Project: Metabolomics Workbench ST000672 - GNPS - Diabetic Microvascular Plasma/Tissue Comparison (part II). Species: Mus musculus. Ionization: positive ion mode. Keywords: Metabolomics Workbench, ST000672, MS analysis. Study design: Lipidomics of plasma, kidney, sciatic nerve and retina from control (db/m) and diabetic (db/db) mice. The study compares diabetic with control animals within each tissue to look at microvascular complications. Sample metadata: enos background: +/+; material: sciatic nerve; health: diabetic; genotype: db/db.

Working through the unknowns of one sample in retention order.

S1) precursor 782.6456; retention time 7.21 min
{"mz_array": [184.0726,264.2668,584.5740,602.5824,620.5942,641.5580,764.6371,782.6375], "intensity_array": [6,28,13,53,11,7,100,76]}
Neutral losses: H2O to 764.6371, C6H10O5 to 620.5942, C6H12O6 to 602.5824.

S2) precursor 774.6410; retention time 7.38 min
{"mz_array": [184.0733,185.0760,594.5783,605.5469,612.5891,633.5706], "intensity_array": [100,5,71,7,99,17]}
Neutral losses: C6H10O5 to 612.5891, C6H12O6 to 594.5783.

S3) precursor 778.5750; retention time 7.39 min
{"mz_array": [387.2890,392.2918,510.2943,637.5533,778.5714], "intensity_array": [64,29,5,21,100], "label": ["C25H39O3+","C20H43NO4P+","","","C45H81NO7P+ precursor"]}
A weak lead: PE O-40:6, C45H80NO7P, [M+H]+. Confidence 0.55.

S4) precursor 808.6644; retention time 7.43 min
{"mz_array": [262.2523,264.2678,598.5897,610.5898,612.6049,628.5995,646.6121,790.6512,808.6622], "intensity_array": [10,17,4,24,5,59,11,100,20], "label": ["C18H32N+","C18H34N+","","","","","C42H80NO3+ loss of C6H10O5","","C48H90NO8+ precursor"]}
Ion formula C48H90NO8+; adduct and structure open. Likely class: Sphingolipids. Confidence 1.00.

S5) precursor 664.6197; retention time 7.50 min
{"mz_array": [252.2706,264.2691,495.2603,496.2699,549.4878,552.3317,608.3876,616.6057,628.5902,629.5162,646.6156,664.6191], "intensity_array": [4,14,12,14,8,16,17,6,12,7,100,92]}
Tentative formulas, best first: C42H82NO4+, score 0.25.

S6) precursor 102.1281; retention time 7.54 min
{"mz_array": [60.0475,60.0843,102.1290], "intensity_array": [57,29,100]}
Ion formula probably C6H16N+.

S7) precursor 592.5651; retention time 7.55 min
{"mz_array": [262.2519,280.2695,556.5569,574.5576,592.5704], "intensity_array": [61,6,7,100,35], "label": ["C18H32N+","","","C38H72NO2+ loss of H2O","C38H74NO3+ precursor"]}
A weak lead: Cer 38:2;O2, C38H73NO3, [M+H]+. Confidence 0.59.

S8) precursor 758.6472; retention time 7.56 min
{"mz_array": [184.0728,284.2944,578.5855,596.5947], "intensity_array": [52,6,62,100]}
Neutral losses: C6H10O5 to 596.5947, C6H12O6 to 578.5855.
